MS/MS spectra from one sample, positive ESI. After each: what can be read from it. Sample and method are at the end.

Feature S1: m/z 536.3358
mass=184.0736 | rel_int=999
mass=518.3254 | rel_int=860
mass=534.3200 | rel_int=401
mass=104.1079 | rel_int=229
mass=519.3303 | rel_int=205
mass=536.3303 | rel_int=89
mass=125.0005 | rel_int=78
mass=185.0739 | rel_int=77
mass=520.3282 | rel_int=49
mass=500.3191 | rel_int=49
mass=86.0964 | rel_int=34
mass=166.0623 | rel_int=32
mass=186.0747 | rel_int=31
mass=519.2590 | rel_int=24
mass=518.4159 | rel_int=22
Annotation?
C26H51NO8P+; most likely C26H50NO8P as [M+H]+. No structure assigned. RT 373 s.

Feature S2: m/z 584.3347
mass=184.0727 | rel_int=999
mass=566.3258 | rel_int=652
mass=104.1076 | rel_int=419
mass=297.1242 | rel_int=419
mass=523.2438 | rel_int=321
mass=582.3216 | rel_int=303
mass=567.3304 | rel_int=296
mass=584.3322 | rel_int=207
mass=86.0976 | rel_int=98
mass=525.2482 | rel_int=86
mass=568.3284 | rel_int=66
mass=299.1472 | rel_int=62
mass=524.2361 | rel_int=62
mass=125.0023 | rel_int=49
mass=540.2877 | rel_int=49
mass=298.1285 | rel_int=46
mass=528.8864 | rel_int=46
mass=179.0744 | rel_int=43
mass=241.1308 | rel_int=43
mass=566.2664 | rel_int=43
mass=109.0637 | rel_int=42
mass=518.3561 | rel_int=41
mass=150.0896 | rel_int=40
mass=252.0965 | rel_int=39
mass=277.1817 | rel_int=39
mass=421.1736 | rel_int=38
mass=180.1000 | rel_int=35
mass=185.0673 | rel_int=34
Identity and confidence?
C30H51NO8P+; most likely C30H50NO8P as [M+H]+. No structure assigned. (p = 0.89). RT 373 s.
Annotated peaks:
  104.1076 C5H14NO+
  109.0637 C7H9O+
  184.0727 C5H15NO4P+
  297.1242 C15H22O4P+
  584.3322 C30H51NO8P+ (precursor)

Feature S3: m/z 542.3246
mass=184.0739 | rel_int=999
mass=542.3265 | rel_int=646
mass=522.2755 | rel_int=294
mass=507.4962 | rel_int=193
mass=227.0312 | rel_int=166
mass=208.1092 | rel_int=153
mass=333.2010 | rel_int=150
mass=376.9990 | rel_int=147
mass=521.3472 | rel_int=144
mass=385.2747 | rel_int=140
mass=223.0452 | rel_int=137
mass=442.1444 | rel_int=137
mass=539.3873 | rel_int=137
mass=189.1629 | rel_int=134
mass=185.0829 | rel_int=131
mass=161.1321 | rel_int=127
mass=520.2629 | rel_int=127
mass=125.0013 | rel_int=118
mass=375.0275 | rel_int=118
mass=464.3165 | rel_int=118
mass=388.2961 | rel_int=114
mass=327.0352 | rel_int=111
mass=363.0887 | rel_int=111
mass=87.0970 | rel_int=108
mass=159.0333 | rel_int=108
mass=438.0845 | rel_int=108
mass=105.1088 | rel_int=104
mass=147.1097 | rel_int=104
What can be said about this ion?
C28H49NO7P+; most likely C28H48NO7P as [M+H]+. No structure assigned. RT 373 s.

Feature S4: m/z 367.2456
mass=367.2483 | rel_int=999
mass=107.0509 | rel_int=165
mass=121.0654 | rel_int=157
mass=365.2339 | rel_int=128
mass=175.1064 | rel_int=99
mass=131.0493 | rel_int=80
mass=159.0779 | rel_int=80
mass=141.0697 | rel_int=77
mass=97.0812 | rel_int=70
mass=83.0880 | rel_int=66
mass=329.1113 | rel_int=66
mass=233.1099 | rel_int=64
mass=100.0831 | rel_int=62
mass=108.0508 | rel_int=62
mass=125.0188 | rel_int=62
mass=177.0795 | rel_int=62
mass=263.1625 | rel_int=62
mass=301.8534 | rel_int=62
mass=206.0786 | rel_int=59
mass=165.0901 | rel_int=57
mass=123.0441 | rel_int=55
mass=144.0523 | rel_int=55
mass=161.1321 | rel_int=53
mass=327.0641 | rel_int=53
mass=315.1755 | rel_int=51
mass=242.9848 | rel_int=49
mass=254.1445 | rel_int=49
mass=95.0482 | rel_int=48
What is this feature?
Small ions: 161.1321 C12H17+, 141.0697 C11H9+, 123.0441 C7H7O2+. RT 373 s.

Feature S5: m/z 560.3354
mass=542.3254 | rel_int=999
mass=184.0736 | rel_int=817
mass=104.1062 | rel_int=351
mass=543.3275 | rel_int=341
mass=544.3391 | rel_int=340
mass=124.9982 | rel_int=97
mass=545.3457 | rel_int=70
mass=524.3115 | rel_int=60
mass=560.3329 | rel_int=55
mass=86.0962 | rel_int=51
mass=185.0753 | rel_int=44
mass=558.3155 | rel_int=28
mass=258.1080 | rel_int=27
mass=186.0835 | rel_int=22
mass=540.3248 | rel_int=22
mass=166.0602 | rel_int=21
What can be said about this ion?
Ion formula C28H51NO8P+; adduct and structure open. RT 374 s.

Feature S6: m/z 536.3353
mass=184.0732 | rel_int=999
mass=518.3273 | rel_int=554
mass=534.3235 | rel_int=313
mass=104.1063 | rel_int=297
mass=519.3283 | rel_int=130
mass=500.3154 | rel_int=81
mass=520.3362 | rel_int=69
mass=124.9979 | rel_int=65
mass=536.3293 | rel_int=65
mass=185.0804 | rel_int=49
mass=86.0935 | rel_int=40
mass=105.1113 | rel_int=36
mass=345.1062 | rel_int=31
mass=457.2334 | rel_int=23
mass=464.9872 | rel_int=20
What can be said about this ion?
Probably PC 18:1, C26H50NO8P, as [M+H]+. This scan alone may not settle the call. (p = 0.78). RT 374 s.
Annotated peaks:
  104.1063 C5H14NO+
  184.0732 C5H15NO4P+
  185.0804 C9H13O4+

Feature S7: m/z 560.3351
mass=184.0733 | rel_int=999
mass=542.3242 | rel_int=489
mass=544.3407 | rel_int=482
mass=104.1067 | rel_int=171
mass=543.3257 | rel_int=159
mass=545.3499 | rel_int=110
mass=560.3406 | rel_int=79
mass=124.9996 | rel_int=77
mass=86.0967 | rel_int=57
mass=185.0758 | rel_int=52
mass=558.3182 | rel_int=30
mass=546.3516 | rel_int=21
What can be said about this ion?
Probably LPC 20:4;O, C28H50NO8P, as [M+H]+. (p = 0.80). RT 375 s.
Annotated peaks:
  86.0967 C5H12N+
  104.1067 C5H14NO+
  124.9996 C2H6O4P+
  184.0733 C5H15NO4P+
  542.3242 C28H49NO7P+ (loss of H2O)

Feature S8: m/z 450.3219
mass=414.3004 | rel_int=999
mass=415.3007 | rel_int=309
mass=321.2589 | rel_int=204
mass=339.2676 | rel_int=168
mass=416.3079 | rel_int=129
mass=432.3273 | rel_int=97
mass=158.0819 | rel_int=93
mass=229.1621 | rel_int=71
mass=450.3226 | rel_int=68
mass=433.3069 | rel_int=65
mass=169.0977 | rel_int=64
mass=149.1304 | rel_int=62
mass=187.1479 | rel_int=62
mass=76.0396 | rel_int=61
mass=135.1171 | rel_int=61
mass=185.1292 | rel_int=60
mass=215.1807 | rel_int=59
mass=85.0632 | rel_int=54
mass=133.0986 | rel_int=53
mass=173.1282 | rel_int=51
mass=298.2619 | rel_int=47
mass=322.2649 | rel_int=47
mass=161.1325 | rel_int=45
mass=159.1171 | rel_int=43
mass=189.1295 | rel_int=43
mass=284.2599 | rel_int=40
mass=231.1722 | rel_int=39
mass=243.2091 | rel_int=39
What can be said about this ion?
[M+H]+ of C26H43NO5; best candidate, uncertain: glycodeoxycholic acid, CC(CCC(=O)NCC(=O)O)C1CCC2C3CCC4CC(O)CCC4(C)C3CC(O)C12C. Likely class: Steroids and steroid derivatives. (p = 0.58). RT 375 s.
Chance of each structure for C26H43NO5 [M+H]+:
  58% glycodeoxycholic acid, CC(CCC(=O)NCC(=O)O)C1CCC2C3CCC4CC(O)CCC4(C)C3CC(O)C12C
  42% not listed
Annotated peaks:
  76.0396 C2H6NO2+
  135.1171 C10H15+
  158.0819 C7H12NO3+
  159.1171 C12H15+
  161.1325 C12H17+
  187.1479 C14H19+
  339.2676 C24H35O+
  414.3004 C26H40NO3+ (loss of 2 H2O)
  450.3226 C26H44NO5+ (precursor)

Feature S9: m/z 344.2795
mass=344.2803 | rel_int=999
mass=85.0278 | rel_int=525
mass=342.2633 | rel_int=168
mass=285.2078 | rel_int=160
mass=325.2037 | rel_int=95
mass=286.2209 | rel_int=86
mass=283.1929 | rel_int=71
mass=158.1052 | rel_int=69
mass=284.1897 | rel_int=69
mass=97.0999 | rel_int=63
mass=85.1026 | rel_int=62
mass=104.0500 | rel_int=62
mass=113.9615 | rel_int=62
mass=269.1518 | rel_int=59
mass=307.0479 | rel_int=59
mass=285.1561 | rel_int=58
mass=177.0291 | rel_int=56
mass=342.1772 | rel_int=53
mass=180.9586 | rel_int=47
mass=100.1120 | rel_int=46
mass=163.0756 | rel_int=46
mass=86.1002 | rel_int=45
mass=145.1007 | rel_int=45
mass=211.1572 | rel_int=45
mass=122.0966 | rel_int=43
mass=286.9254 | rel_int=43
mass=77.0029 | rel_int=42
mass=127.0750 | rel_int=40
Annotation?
Ion formula C19H38NO4+; adduct and structure open. RT 376 s.

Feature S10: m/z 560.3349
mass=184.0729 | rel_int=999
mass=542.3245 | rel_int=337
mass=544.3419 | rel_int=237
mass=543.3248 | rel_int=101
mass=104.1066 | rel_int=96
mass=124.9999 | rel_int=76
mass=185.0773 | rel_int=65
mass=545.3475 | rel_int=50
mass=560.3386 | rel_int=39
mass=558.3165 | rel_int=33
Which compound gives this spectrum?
Probably LPC 20:4;O, C28H50NO8P, as [M+H]+. (p = 0.80). RT 376 s.
Annotated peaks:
  104.1066 C5H14NO+
  124.9999 C2H6O4P+
  184.0729 C5H15NO4P+
  542.3245 C28H49NO7P+ (loss of H2O)
  560.3386 C28H51NO8P+ (precursor)

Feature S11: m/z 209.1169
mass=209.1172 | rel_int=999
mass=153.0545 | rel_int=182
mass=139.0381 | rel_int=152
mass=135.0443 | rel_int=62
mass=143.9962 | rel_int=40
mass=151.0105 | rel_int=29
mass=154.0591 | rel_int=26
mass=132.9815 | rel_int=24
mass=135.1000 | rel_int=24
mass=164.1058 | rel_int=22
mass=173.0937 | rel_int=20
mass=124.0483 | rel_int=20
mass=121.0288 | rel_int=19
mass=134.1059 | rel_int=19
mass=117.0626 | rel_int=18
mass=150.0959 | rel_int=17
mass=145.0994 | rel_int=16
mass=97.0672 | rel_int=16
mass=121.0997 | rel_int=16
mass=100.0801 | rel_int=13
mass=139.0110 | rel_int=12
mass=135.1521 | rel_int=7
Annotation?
C12H17O3+; most likely C12H16O3 as [M+H]+. No structure assigned. (p = 0.86). RT 377 s.
Annotated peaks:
  121.0288 C7H5O2+ (loss of C5H12O)
  135.0443 C8H7O2+ (loss of C4H10O)
  139.0381 C7H7O3+ (loss of C5H10)
  153.0545 C8H9O3+ (loss of C4H8)
  209.1172 C12H17O3+ (precursor)

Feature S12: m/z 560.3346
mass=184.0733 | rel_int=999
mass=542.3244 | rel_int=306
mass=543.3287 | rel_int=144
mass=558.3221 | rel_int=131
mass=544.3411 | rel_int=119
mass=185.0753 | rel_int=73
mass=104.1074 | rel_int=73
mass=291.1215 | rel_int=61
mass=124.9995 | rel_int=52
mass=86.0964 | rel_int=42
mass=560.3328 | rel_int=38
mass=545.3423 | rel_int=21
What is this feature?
Probably LPC 20:4;O, C28H50NO8P, as [M+H]+. (p = 0.79). RT 377 s.
Annotated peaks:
  86.0964 C5H12N+
  104.1074 C5H14NO+
  124.9995 C2H6O4P+
  184.0733 C5H15NO4P+
  291.1215 C16H19O5+
  542.3244 C28H49NO7P+ (loss of H2O)
  560.3328 C28H51NO8P+ (precursor)

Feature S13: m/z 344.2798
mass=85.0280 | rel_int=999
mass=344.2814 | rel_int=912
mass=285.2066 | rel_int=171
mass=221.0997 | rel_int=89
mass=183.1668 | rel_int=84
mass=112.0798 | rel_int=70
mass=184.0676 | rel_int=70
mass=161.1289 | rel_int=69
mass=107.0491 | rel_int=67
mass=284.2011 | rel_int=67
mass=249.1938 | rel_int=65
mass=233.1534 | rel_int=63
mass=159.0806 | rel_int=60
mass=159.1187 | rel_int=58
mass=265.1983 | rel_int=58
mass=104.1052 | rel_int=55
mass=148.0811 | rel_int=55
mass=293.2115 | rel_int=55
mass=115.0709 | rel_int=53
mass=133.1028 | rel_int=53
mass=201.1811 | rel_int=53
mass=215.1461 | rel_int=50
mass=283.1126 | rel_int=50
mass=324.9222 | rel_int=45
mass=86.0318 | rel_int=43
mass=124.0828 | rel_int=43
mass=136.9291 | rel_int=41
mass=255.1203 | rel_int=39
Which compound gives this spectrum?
Formula candidates: C19H38NO4+ (score 0.45, explains 37%). Losses from the precursor: C3H9N to 285.2066. Small ions: 107.0491 C7H7O+, 85.0280 C4H5O2+. RT 378 s.

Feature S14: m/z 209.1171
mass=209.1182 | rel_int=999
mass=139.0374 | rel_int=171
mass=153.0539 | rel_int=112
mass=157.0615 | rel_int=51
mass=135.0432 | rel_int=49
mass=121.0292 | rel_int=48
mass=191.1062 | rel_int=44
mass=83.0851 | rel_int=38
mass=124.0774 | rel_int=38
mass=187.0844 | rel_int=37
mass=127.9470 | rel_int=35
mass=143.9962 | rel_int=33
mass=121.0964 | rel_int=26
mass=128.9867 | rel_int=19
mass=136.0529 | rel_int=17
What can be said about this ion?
C12H17O3+; most likely C12H16O3 as [M+H]+. No structure assigned. RT 378 s.

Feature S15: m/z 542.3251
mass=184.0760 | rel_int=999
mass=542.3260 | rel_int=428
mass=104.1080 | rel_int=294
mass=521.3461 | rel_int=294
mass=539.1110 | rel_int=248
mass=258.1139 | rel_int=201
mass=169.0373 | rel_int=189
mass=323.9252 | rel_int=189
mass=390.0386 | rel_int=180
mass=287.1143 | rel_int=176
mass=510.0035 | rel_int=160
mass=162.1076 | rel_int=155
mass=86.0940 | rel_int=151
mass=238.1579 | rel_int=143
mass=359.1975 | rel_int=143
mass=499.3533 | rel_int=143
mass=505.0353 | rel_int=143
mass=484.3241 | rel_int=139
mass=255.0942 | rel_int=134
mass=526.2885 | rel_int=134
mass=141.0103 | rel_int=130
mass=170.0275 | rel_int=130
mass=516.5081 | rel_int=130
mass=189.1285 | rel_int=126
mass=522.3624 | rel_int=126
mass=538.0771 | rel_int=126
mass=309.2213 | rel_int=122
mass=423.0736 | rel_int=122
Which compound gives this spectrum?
Ion formula C28H49NO7P+; adduct and structure open. This scan alone may not settle the call. RT 379 s.

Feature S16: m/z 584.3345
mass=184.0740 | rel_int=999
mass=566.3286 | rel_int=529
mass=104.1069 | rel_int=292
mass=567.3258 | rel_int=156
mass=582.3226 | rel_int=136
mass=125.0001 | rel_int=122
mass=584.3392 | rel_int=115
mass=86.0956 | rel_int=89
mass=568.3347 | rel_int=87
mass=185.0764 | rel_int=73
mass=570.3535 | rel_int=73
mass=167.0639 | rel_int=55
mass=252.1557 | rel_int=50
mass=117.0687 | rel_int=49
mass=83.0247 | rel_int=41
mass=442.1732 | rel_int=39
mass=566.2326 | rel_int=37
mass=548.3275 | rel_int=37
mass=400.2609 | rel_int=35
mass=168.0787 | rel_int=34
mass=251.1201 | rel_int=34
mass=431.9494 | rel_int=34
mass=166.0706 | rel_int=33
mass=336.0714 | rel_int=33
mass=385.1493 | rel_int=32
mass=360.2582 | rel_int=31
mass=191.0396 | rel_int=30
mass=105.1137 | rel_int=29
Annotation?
Ion formula C30H51NO8P+; adduct and structure open. This scan alone may not settle the call. (p = 0.97). RT 380 s.
Annotated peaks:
  86.0956 C5H12N+
  104.1069 C5H14NO+
  117.0687 C9H9+
  125.0001 C2H6O4P+
  184.0740 C5H15NO4P+
  584.3392 C30H51NO8P+ (precursor)

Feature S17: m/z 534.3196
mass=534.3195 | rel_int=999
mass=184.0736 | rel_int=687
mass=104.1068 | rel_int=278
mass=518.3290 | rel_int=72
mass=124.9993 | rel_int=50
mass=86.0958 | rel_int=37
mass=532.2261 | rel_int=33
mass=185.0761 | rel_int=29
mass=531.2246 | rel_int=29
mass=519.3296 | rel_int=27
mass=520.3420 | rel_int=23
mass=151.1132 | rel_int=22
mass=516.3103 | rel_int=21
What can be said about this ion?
Probably PC 18:2, C26H48NO8P, as [M+H]+. (p = 0.86). RT 380 s.
Annotated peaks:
  86.0958 C5H12N+
  104.1068 C5H14NO+
  124.9993 C2H6O4P+
  184.0736 C5H15NO4P+
  534.3195 C26H49NO8P+ (precursor)

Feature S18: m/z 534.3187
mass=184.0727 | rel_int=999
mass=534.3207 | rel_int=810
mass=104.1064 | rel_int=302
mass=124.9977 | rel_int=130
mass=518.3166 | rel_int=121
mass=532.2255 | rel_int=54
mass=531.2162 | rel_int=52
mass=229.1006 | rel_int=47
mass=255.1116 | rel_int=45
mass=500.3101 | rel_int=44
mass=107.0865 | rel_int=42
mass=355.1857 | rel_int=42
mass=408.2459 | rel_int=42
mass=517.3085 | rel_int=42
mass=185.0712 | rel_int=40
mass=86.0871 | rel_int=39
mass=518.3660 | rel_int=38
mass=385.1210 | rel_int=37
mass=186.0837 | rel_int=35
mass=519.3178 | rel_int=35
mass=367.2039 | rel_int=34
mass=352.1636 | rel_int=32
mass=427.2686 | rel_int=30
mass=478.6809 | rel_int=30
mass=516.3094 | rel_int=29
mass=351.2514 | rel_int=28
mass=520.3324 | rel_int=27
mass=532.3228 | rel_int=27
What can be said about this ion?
A weak lead: PC 18:2, C26H48NO8P, [M+H]+. This scan alone may not settle the call. (p = 0.60). RT 382 s.
Annotated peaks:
  104.1064 C5H14NO+
  184.0727 C5H15NO4P+
  229.1006 C18H13+
  534.3207 C26H49NO8P+ (precursor)

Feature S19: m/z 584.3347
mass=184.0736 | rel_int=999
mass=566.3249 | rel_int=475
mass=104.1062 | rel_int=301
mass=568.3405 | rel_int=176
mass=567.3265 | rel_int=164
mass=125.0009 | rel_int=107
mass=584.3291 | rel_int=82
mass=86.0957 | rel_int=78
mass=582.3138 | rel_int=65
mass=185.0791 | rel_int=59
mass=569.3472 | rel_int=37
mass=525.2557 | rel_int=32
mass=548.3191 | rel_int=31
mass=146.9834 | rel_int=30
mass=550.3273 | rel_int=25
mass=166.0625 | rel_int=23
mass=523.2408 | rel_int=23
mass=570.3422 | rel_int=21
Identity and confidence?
C30H51NO8P+; most likely C30H50NO8P as [M+H]+. No structure assigned. Likely class: Glycerophospholipids. (p = 0.93). RT 384 s.
Annotated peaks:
  86.0957 C5H12N+
  104.1062 C5H14NO+
  184.0736 C5H15NO4P+
  566.3249 C30H49NO7P+ (loss of H2O)
  584.3291 C30H51NO8P+ (precursor)

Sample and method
Organism: Homo sapiens
Instrument: maXis 4G
Preparation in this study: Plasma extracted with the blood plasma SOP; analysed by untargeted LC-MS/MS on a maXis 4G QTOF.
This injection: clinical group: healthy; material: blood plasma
Project: Nobel twin study blood plasma
Keywords: blood, serum, twins, NAFLD, Cirrhosis
